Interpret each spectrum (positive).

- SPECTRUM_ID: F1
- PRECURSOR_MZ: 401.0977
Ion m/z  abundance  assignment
98.984  100  H4O4P+
107.049  7  C7H7O+
127.016  80  C2H8O4P+
167.071  25  C9H11O3+
181.050  7  C9H9O4+
201.052  41  C5H14O6P+
217.086  8
315.086  17
330.110  19
383.151  17
ID: Tentative composition C10H27O12P2+. This scan alone may not settle the call. Confidence 0.79. tR 8.7 min.
Possible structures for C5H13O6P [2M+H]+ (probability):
  2,3-dihydroxypropyl ethyl hydrogen phosphate, CCOP(=O)(O)OCC(O)CO: 26%
  1,3-dihydroxypropan-2-yl ethyl hydrogen phosphate, CCOP(=O)(O)OC(CO)CO: 14%
  not listed: 60%

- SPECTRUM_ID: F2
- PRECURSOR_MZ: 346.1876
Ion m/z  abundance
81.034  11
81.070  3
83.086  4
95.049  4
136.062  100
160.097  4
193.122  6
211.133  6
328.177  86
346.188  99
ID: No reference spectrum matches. Candidate ion formulas, none certain: C17H24N5O3+ (score 0.66, explains 100%). Top candidate: [M+H]+ of C17H23N5O3. Under C17H24N5O3+: assigned ions: 328.177 C17H22N5O2+, 211.133 C12H19O3+, 193.122 C12H17O2+, 136.062 C5H6N5+, 95.049 C6H7O+, 81.034 C5H5O+. Mass differences fit H2O to 328.177. tR 8.5 min.

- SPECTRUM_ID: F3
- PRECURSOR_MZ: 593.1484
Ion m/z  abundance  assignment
313.070  100  C17H13O6+
327.086  52  C18H15O6+
329.066  22  C17H13O7+
336.063  29  C19H12O6+•
351.087  56  C20H15O6+
357.098  25  C19H17O7+
369.098  42  C20H17O7+
395.114  51  C22H19O7+
413.124  87  C22H21O8+
431.134  41  C22H23O9+
ID: Tentative composition C27H29O15+. This scan alone may not settle the call. Confidence 0.50. tR 8.8 min.

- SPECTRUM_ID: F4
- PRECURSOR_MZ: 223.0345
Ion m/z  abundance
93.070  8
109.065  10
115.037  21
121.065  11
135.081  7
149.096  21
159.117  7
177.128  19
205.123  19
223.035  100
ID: Tentative composition C5H13NaO6P+. This scan alone may not settle the call. tR 8.6 min.

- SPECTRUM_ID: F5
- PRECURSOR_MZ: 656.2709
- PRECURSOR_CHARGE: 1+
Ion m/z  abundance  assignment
137.060  11  C8H9O2+
177.055  13  C10H9O3+
234.068  11  C16H10O2+•
241.086  26  C15H13O3+
249.091  21  C17H13O2+
269.081  18  C16H13O4+
277.086  16  C18H13O3+
301.107  30  C17H17O5+
307.096  14  C19H15O4+
353.103  100  C20H17O6+
ID: C34H42NO12+; most likely C34H38O12 as [M+NH4]+. No structure assigned. Confidence 0.86. tR 8.4 min.

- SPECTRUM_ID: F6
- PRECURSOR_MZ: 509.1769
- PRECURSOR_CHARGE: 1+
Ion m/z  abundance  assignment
255.076  4  C14H11N2O3+
269.092  4
273.087  4
283.108  10  C16H15N2O3+
287.103  3
293.092  4
301.118  3
311.102  27  C17H15N2O4+
329.113  48  C17H17N2O5+
347.124  100  C17H19N2O6+
ID: C23H29N2O11+; most likely C23H28N2O11 as [M+H]+. No structure assigned. Confidence 0.76. tR 8.6 min.

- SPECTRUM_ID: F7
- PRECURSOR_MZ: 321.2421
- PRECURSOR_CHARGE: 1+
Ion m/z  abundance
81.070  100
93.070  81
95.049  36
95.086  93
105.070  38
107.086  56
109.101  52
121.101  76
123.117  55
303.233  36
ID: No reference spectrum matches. No confident formula. Mass differences fit H2O to 303.233. Small ions: 123.117 C9H15+, 121.101 C9H13+, 109.101 C8H13+, 107.086 C8H11+, 105.070 C8H9+, 95.086 C7H11+, 95.049 C6H7O+, 93.070 C7H9+, 81.070 C6H9+. tR 8.6 min.

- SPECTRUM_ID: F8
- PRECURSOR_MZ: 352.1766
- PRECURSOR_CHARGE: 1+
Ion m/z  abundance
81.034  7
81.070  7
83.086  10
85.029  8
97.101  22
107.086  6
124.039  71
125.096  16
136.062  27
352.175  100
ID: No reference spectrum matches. Candidate ion formulas, none certain: C19H22N5O2+ (score 0.31, explains 90%). Small ions: 136.062 C5H6N5+, 125.096 C8H13O+, 124.039 C6H6NO2+, 107.086 C8H11+, 97.101 C7H13+, 85.029 C4H5O2+, 83.086 C6H11+, 81.070 C6H9+, 81.034 C5H5O+. tR 8.3 min.

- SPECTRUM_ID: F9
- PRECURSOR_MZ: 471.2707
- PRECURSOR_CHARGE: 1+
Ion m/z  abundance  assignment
85.076  100  C4H9N2+
147.044  6  C9H7O2+
254.212  8  C15H28NO2+
318.170  10
364.213  6  C20H30NO5+
399.228  5  C23H31N2O4+ loss of H8O4
417.239  19  C23H33N2O5+ loss of 3 H2O
435.249  10  C23H35N2O6+ loss of 2 H2O
436.233  10  C23H34NO7+ loss of H2O + NH3
453.260  87  C23H37N2O7+ loss of H2O
ID: Tentative composition C23H39N2O8+. Confidence 0.63. tR 8.4 min.

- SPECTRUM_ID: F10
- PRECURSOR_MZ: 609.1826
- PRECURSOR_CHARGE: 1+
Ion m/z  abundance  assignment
71.050  25  C4H7O+
85.029  32  C4H5O2+
313.070  98  C17H13O6+
343.082  100  C18H15O7+
367.082  56  C20H15O7+
397.093  30  C21H17O8+
409.092  20
427.103  22  C22H19O9+
445.114  36  C22H21O10+
463.124  37  C22H23O11+
ID: Tentatively COc1cc2oc(-c3ccc(O)c(O)c3)cc(=O)c2c(O)c1C1OC(CO)C(O)C(O)C1OC1OC(C)C(O)C(O)C1O or a related isomer (C28H32O15, [M+H]+). Likely class: Flavonoids. Confidence 0.52. tR 8.5 min.

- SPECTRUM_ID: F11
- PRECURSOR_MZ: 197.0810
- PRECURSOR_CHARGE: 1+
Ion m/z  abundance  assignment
73.029  15  C3H5O2+
107.086  6  C8H11+ loss of C2H2O4
125.060  17  C7H9O2+ loss of C3H4O2
133.101  6
135.117  4
151.039  100  C8H7O3+ loss of C2H6O
151.075  4
179.071  22  C10H11O3+ loss of H2O
179.107  9
197.081  7  C10H13O4+ (precursor)
ID: Tentatively beta-Hydroxypropiovanillone, COc1cc(C(=O)CCO)ccc1O (C10H12O4, [M+H]+). Likely class: Organooxygen compounds. Confidence 0.57. tR 8.3 min.
Possible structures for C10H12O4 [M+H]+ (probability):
  beta-Hydroxypropiovanillone, COc1cc(C(=O)CCO)ccc1O: 57%
  3-hydroxy-1-(3-hydroxy-4-methoxyphenyl)propan-1-one, COc1ccc(C(=O)CCO)cc1O: 3%
  not listed: 40%

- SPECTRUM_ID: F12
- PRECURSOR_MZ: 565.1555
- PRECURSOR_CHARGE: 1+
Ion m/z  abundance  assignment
85.029  35  C4H5O2+
299.055  77  C16H11O6+
325.071  32  C18H13O6+
329.066  53  C17H13O7+
337.071  39  C19H13O6+
353.066  77  C19H13O7+
365.066  41
383.077  100  C20H15O8+
401.087  28  C20H17O9+
419.098  80  C20H19O10+
ID: Tentatively 6-C-[2-O-rhamnopyranosyl-(1''->2')]-xylopyranosylluteolin, CC1OC(OC2C(c3c(O)cc4oc(-c5ccc(O)c(O)c5)cc(=O)c4c3O)OCC(O)C2O)C(O)C(O)C1O or a related isomer (C26H28O14, [M+H]+). Likely class: Flavonoids. Confidence 0.52. tR 8.6 min.
Possible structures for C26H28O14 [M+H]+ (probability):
  CC1OC(OC2C(c3c(O)cc4oc(-c5ccc(O)c(O)c5)cc(=O)c4c3O)OC(CO)C2O)C(O)C(O)C1O: 6%
  6-C-[2-O-rhamnopyranosyl-(1''->2')]-xylopyranosylluteolin, CC1OC(OC2C(c3c(O)cc4oc(-c5ccc(O)c(O)c5)cc(=O)c4c3O)OCC(O)C2O)C(O)C(O)C1O: 4%
  not listed: 90%

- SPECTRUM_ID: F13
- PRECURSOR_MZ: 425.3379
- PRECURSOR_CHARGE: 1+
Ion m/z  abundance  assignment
70.065  11  C4H8N+
72.081  100  C4H10N+
81.070  7  C6H9+
84.081  6  C5H10N+
88.076  8  C4H10NO+
141.139  5  C8H17N2+
142.123  94  C8H16NO+
159.149  54  C8H19N2O+
193.122  5  C12H17O2+
254.212  5  C15H28NO2+
ID: Tentative composition C24H45N2O4+. Confidence 0.68. tR 8.7 min.
Possible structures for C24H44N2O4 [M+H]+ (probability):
  suxemerid, CN1C(C)(C)CC(OC(=O)CCC(=O)OC2CC(C)(C)N(C)C(C)(C)C2)CC1(C)C: 33%
  not listed: 67%

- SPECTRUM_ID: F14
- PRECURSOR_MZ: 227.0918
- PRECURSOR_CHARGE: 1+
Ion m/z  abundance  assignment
73.029  25  C3H5O2+
123.044  10  C7H7O2+
140.047  46  C7H8O3+•
155.071  59  C8H11O3+ loss of C3H4O2
167.071  32  C9H11O3+ loss of C2H4O2
171.065  8  C8H11O4+ loss of C3H4O
177.055  8  C10H9O3+ loss of CH6O2
181.050  100  C9H9O4+ loss of C2H6O
209.081  25  C11H13O4+ loss of H2O
227.092  14  C11H15O5+ (precursor)
ID: Tentatively COc1cc(C(=O)CCO)cc(OC)c1O or a related isomer (C11H14O5, [M+H]+). Confidence 0.50. tR 8.4 min.
Possible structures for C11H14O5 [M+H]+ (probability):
  COc1cc(C(=O)CCO)cc(OC)c1O: 20%
  not listed: 80%

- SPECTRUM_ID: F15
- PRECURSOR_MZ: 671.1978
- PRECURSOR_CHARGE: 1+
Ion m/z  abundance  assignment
137.060  33  C8H9O2+
294.052  6
295.059  5  C17H11O5+
322.047  11  C18H10O6+•
339.050  8  C18H11O7+
340.058  11  C18H12O7+•
355.082  100  C19H15O7+
491.134  17  C27H23O9+
509.145  63  C27H25O10+
671.199  4  C33H35O15+ (precursor)
ID: C33H35O15+; most likely C33H34O15 as [M+H]+. No structure assigned. Confidence 0.86. tR 8.7 min.

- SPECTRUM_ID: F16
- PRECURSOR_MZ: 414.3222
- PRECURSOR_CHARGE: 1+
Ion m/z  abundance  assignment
81.070  4  C6H9+
86.060  5  C4H8NO+
87.044  4  C4H7O2+
97.101  7  C7H13+
102.092  53  C5H12NO+
104.071  7  C4H10NO2+
104.107  13  C5H14NO+
125.096  5  C8H13O+
378.227  4
414.323  100  C23H44NO5+ (precursor)
ID: Tentative composition C23H44NO5+. Confidence 0.68. tR 8.6 min.

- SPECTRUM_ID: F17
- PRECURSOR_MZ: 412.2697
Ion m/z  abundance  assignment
86.060  32  C4H8NO+
87.044  23  C4H7O2+
88.076  14  C4H10NO+
138.091  3
156.102  77  C8H14NO2+
174.113  100  C8H16NO3+
299.055  12
329.066  3
339.087  5
395.077  8
ID: Tentative composition C22H38NO6+. Confidence 0.68. tR 8.8 min.

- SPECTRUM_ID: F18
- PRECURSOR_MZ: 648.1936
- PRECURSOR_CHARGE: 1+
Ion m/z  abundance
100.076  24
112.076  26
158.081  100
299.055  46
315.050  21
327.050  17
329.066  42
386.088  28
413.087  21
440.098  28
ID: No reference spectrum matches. Candidate ion formulas, none certain: C30H34NO15+ (score 0.73, explains 100%). Under C30H34NO15+: fragments: 440.098 C22H18NO9+, 413.087 C21H17O9+, 386.088 C19H16NO8+, 329.066 C17H13O7+, 327.050 C17H11O7+, 315.050 C16H11O7+, 299.055 C16H11O6+, 158.081 C7H12NO3+. tR 8.5 min.

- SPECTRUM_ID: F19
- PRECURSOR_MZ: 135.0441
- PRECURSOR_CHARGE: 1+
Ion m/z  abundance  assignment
79.054  26  C6H7+ loss of C2O2
89.039  49  C7H5+ loss of CH2O2
91.054  10  C7H7+ loss of CO2
93.070  18
95.049  12
105.070  5
107.049  21  C7H7O+ loss of CO
107.086  29
117.034  31  C8H5O+ loss of H2O
135.044  100  C8H7O2+ (precursor)
ID: C8H7O2+; most likely C8H6O2 as [M+H]+. No structure assigned. Confidence 0.82. tR 8.7 min.
Possible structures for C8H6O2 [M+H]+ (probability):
  Phthalide, O=C1OCc2ccccc21: 5%
  cycloocta-2,5,7-triene-1,4-dione, O=c1ccccc(=O)cc1: 5%
  4H-1-benzofuran-2-one, O=C1C=C2CC=CC=C2O1: 4%
  Phthalaldehyde, O=Cc1ccccc1C=O: 3%
  not listed: 83%

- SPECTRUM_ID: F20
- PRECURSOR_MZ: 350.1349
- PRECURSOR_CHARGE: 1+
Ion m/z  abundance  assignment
145.076  6  C9H9N2+
147.092  21  C9H11N2+
159.092  7  C10H11N2+
185.108  3
191.082  100  C10H11N2O2+
216.077  9  C11H10N3O2+
263.139  11  C14H19N2O3+ loss of C2HNO3
289.118  5  C15H17N2O4+ loss of CH3NO2
307.129  60  C15H19N2O5+ loss of HNCO
350.135  46  C16H20N3O6+ (precursor)
ID: C16H20N3O6+; most likely C16H19N3O6 as [M+H]+. No structure assigned. Confidence 0.76. tR 8.7 min.

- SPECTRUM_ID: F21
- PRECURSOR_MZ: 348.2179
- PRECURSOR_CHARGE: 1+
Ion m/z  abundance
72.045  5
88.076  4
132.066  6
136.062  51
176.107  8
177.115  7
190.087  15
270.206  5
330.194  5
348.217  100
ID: Tentative composition C20H30NO4+. This scan alone may not settle the call. tR 8.6 min.

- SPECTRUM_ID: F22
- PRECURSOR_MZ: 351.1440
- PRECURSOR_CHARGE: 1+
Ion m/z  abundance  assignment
91.054  15  C7H7+
93.070  10  C7H9+
95.013  16  C5H3O2+
121.065  12  C8H9O+
151.039  24  C8H7O3+
158.118  11
175.039  11  C10H7O3+
207.065  18  C11H11O4+
307.154  13  C17H23O5+ loss of CO2
351.145  100  C18H23O7+ (precursor)
ID: Tentative composition C18H23O7+. Confidence 0.77. tR 8.8 min.

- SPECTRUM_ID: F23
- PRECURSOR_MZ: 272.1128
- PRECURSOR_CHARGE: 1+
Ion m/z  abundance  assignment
99.044  16  C5H7O2+
120.045  36  C7H6NO+
132.045  100  C8H6NO+
134.060  15  C8H8NO+
150.055  80  C8H8NO2+ from *CNc1ccccc1C(=O)O
172.076  21  C11H10NO+
200.071  16  C12H10NO2+ loss of H8O4
218.082  57  C12H12NO3+ loss of 3 H2O
254.103  22  C12H16NO5+ loss of H2O
272.113  86  C12H18NO6+ (precursor)
ID: Likely O=C(O)c1ccccc1NCC(O)C(O)C(O)CO (C12H17NO6, [M+H]+). Confidence 0.70. tR 8.3 min.
Possible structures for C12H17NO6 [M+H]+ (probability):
  O=C(O)c1ccccc1NCC(O)C(O)C(O)CO: 70%
  not listed: 30%

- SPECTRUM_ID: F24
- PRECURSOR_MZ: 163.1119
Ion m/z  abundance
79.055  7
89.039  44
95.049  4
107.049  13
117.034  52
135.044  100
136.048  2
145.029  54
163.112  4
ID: The ion is C11H15O+. This scan alone may not settle the call. Some main peaks are unassigned, so the spectrum may be mixed. tR 8.6 min.

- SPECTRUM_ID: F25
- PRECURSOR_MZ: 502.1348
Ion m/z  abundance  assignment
100.076  14  C5H10NO+
112.076  12  C6H10NO+
118.086  100  C5H12NO2+
158.081  31  C7H12NO3+
299.055  20  C16H11O6+
315.050  6  C16H11O7+
327.050  6  C17H11O7+
329.066  13  C17H13O7+
386.088  7  C19H16NO8+
440.098  7  C22H18NO9+ loss of C2H6O2
ID: C24H24NO11+; most likely C24H23NO11 as [M+H]+. No structure assigned. Confidence 0.78. tR 8.5 min.

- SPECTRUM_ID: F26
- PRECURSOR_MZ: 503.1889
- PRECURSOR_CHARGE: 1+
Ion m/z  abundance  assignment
85.029  23  C4H5O2+
127.039  22  C6H7O3+
137.060  100  C8H9O2+
175.076  39  C11H11O2+
179.107  15  C11H15O2+
197.117  45  C11H17O3+
199.075  17  C13H11O2+
291.101  16  C19H15O3+
311.128  16  C19H19O4+
323.128  20  C20H19O4+
ID: Tentative composition C26H31O10+. This scan alone may not settle the call. Confidence 0.56. tR 8.7 min.
Possible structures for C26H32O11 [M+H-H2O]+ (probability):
  Dehydrodiconiferyl alcohol 4-O-beta-D-glucopyranoside, COc1cc(C2Oc3c(OC)cc(C=CCO)cc3C2CO)ccc1OC1OC(CO)C(O)C(O)C1O: 36%
  not listed: 64%

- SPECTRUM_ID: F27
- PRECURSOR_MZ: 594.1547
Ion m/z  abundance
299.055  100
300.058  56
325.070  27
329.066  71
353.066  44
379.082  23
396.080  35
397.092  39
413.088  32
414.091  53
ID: C27H29O15+; most likely C27H28O15 as [M+H]+. No structure assigned. Likely class: Flavonoids. The selected precursor is its M+1 isotope peak. Confidence 0.78. tR 8.3 min.

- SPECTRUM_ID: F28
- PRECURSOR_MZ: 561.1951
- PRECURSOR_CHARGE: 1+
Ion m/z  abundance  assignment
95.011  2  C3H4NaO2+
113.021  3  C3H6NaO3+
119.049  2  C8H7O+
185.043  5  C6H10NaO5+
201.037  3  C6H10NaO6+
202.060  11  C10H11NaO3+•
203.053  16  C6H12NaO6+
351.121  4  C19H20NaO5+
381.127  1
561.198  100  C26H34NaO12+ (precursor)
ID: Tentatively COc1cc(C(OC2OC(CO)C(O)C(O)C2O)C(CO)Oc2ccc(C=CCO)cc2OC)ccc1O or a related isomer (C26H34O12, [M+Na]+). Likely class: Organooxygen compounds. Confidence 0.53. tR 8.3 min.
Possible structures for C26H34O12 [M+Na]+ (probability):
  COc1cc(C(OC2OC(CO)C(O)C(O)C2O)C(CO)Oc2ccc(C=CCO)cc2OC)ccc1O: 23%
  COc1ccc(C(OC2OC(CO)C(O)C(O)C2O)C(CO)Oc2ccc(C=CCO)cc2OC)cc1O: 10%
  Citrusin A, COc1cc(C=CCO)ccc1OC(CO)C(O)c1ccc(OC2OC(CO)C(O)C(O)C2O)c(OC)c1: 6%
  COc1cc(C(O)C(COC2OC(CO)C(O)C(O)C2O)Oc2ccc(C=CCO)cc2OC)ccc1O: 5%
  not listed: 56%

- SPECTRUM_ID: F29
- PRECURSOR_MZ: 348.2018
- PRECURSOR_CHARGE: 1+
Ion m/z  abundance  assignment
81.070  11  C6H9+
84.045  10  C4H6NO+
98.097  8  C6H12N+
116.071  12  C5H10NO2+
136.062  100  C5H6N5+
148.062  12  C6H6N5+
151.112  7  C10H15O+
177.079  7
286.164  16
304.176  50  C15H22N5O2+ loss of C2H4O
ID: Tentative composition C17H26N5O3+. This scan alone may not settle the call. Confidence 0.62. tR 8.4 min.

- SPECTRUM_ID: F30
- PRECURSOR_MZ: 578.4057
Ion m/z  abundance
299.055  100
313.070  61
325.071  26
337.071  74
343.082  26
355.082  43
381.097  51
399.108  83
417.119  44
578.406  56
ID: Tentative composition C33H56NO7+. Some main peaks are unassigned, so the spectrum may be mixed. tR 8.6 min.

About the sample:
Study organism: Solanum lycopersicum
MS platform: Q Exactive
This injection: method: Scherzo column, positive ESI, Q Exactive; extract: methanol-water (1:1); material: soil
Dataset: Tomato Endophyte Positive Mode
Tags: Tomato, Endophyte
MassIVE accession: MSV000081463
